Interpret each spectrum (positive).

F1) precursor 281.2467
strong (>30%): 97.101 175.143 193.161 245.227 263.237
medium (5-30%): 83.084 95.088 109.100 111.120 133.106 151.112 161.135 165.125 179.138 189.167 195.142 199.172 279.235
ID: Precursor loses H2O to 263.237, 2 H2O to 245.227. Small ions: 97.101 C7H13+, 83.084 C6H11+. Retention 6.0 min.

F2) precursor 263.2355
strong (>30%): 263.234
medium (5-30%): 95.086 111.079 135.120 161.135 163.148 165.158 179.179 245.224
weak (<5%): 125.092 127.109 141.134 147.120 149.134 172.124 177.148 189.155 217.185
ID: Precursor loses H2O to 245.224. Small ions: 149.134 C11H17+. Retention 6.2 min.

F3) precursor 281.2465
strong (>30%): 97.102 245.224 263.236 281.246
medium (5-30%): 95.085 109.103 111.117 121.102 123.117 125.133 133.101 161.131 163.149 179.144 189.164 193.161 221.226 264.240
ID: Likely formula C18H32O2 ([M+H]+, ion C18H33O2+). Class: Fatty Acyls. Retention 6.2 min.
Peak formulas, by exact mass: 281.246 = C18H33O2+ precursor | 263.236 = C18H31O+ | 245.224 = C18H29+ | 221.226 = C16H29+ | 179.144 = C12H19O+ | 163.149 = C12H19+ | 133.101 = C10H13+ | 125.133 = C9H17+ | 123.117 = C9H15+ | 121.102 = C9H13+ | 111.117 = C8H15+ | 109.103 = C8H13+ | 97.102 = C7H13+ | 95.085 = C7H11+

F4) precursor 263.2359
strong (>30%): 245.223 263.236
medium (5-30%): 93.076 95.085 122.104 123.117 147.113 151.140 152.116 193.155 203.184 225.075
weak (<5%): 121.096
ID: Composition C18H31O+; not identified further. Retention 6.3 min.

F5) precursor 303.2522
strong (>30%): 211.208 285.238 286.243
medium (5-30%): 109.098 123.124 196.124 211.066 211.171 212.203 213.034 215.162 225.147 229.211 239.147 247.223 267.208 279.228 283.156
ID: Composition C17H35O4+; not identified further. Some main peaks are unassigned, so the spectrum may be mixed. Retention 6.4 min.

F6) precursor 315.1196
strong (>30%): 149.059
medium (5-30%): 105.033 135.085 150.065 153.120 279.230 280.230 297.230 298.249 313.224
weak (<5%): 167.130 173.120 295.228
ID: [M+H]+ of C18H18O5, probably Diethylene glycol dibenzoate, O=C(OCCOCCOC(=O)c1ccccc1)c1ccccc1. This scan alone may not settle the call. Retention 6.4 min.
Peak formulas, by exact mass: 149.059 = C9H9O2+ (*CCOC(=O)c1ccccc1) | 105.033 = C7H5O+ benzoyl
Possible structures for C18H18O5 [M+H]+ (probability): 87% Diethylene glycol dibenzoate, O=C(OCCOCCOC(=O)c1ccccc1)c1ccccc1 | 13% something else

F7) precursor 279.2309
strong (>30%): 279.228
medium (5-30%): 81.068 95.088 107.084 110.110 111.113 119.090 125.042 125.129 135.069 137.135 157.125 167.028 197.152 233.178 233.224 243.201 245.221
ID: Precursor loses CH2O2 to 233.224. Retention 6.5 min.

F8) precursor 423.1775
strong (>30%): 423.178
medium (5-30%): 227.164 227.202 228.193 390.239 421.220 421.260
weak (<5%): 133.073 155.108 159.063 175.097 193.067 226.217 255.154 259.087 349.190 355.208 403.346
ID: Tentative composition C23H28NaO6+. This scan alone may not settle the call. Retention 6.5 min.

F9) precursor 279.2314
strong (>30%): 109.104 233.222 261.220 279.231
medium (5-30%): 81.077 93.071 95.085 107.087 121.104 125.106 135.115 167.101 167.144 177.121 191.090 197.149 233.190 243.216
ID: Composition C18H31O2+; not identified further. Retention 6.5 min.

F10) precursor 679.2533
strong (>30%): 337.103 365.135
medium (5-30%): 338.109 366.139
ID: Candidate ion formulas, none certain: C33H43O15+ 0.20; C40H39O10+ 0.15. Retention 6.5 min.

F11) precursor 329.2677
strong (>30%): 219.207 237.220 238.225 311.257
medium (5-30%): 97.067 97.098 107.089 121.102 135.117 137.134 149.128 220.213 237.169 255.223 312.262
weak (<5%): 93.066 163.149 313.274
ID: Likely formula C19H36O4 ([M+H]+, ion C19H37O4+). This scan alone may not settle the call. Retention 6.6 min.
Peak formulas, by exact mass: 311.257 = C19H35O3+ | 237.220 = C16H29O+ | 163.149 = C12H19+ | 135.117 = C10H15+ | 121.102 = C9H13+ | 97.067 = C6H9O+

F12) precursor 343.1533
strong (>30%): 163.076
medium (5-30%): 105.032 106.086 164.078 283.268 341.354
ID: Likely Di(propylene glycol) dibenzoate, CC(COCC(C)OC(=O)c1ccccc1)OC(=O)c1ccccc1 or a close isomer (C20H22O5, [M+H]+). Class: Benzene and substituted derivatives. This scan alone may not settle the call. Retention 6.6 min.
Peak formulas, by exact mass: 163.076 = C10H11O2+
Possible structures for C20H22O5 [M+H]+ (probability): 39% Di(propylene glycol) dibenzoate, CC(COCC(C)OC(=O)c1ccccc1)OC(=O)c1ccccc1 | 9% 2-(2-benzoyloxypropoxy)propyl benzoate, CC(COC(=O)c1ccccc1)OCC(C)OC(=O)c1ccccc1 | 8% 3-(3-benzoyloxypropoxy)propyl benzoate, O=C(OCCCOCCCOC(=O)c1ccccc1)c1ccccc1 | 7% 2-(1-benzoyloxypropan-2-yloxy)propyl benzoate, CC(COC(=O)c1ccccc1)OC(C)COC(=O)c1ccccc1 | 37% something else

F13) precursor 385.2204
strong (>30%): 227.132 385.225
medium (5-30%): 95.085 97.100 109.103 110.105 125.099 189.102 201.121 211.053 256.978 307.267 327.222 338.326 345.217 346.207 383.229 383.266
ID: Small ions: 109.103 C8H13+, 97.100 C7H13+. Retention 6.6 min.

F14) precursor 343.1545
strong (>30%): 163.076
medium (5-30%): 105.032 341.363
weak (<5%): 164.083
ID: Tentatively Di(propylene glycol) dibenzoate, CC(COCC(C)OC(=O)c1ccccc1)OC(=O)c1ccccc1 (C20H22O5, [M+H]+). Class: Benzene and substituted derivatives. This scan alone may not settle the call. Retention 6.6 min.
Peak formulas, by exact mass: 163.076 = C10H11O2+ | 105.032 = C7H5O+
Possible structures for C20H22O5 [M+H]+ (probability): 57% Di(propylene glycol) dibenzoate, CC(COCC(C)OC(=O)c1ccccc1)OC(=O)c1ccccc1 | 10% 2-(2-benzoyloxypropoxy)propyl benzoate, CC(COC(=O)c1ccccc1)OCC(C)OC(=O)c1ccccc1 | 9% 3-(3-benzoyloxypropoxy)propyl benzoate, O=C(OCCCOCCCOC(=O)c1ccccc1)c1ccccc1 | 8% 2-(1-benzoyloxypropan-2-yloxy)propyl benzoate, CC(COC(=O)c1ccccc1)OC(C)COC(=O)c1ccccc1 | 16% something else

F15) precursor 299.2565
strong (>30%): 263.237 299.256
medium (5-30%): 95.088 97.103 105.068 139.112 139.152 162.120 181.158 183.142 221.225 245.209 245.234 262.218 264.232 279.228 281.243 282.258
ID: Tentative composition C18H35O3+. Retention 6.7 min.

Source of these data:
Organism: Homo sapiens
Mass spectrometer: maXis
Sample metadata: method: reverse phase C18, positive ESI, maXis II; clinical group: deceased; extract: 80% methanol; treatment: decomposition of donor body outdoors; material: skin swab
Project: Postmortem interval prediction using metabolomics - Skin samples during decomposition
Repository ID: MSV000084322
